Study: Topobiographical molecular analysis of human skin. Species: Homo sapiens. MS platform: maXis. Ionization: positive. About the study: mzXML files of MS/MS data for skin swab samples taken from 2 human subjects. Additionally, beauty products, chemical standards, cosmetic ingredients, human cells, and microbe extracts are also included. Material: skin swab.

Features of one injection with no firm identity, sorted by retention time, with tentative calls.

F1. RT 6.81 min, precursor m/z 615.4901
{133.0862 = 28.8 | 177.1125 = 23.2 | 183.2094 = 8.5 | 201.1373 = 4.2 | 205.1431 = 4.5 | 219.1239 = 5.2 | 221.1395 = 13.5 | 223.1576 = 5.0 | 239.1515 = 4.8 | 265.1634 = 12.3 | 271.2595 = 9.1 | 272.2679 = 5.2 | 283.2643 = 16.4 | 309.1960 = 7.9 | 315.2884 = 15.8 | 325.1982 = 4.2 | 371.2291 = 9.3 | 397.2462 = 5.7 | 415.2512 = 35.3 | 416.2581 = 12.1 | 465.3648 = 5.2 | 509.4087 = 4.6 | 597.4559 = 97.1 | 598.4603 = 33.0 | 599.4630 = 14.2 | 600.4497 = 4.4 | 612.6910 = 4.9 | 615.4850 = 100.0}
Ion formula probably C31H68NO10+. The selected precursor is its M+1 isotope peak.

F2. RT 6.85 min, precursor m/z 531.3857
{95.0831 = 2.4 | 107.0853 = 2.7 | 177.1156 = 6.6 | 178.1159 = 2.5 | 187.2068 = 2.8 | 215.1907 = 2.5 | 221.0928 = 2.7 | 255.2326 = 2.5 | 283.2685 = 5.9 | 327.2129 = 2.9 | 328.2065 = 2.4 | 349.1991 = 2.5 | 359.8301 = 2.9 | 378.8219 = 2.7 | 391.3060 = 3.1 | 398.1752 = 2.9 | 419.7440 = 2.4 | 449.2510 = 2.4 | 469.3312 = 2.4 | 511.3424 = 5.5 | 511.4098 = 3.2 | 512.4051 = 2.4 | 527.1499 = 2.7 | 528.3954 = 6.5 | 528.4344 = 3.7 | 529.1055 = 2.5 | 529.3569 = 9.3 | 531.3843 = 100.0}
Ion formula probably C27H56NaO8+. This ion alone may not settle the call.

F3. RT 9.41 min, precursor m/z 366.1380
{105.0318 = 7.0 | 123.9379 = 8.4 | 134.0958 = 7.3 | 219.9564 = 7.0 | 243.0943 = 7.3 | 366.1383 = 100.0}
Ion formula probably C20H22NaO5+. The selected precursor is its M+1 isotope peak.

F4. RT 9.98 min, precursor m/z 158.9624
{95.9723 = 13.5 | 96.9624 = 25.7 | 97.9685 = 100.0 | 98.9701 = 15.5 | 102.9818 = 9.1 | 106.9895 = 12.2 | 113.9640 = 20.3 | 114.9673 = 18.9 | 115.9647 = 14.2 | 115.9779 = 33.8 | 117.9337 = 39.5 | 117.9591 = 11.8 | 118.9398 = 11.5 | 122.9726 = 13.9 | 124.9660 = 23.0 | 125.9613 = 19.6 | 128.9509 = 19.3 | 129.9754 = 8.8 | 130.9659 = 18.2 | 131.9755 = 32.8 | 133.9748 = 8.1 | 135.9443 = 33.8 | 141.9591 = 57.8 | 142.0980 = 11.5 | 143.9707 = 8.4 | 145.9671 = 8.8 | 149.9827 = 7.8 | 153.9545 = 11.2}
Likely inorganic or metal-containing ion. A better scan would help confirm this.
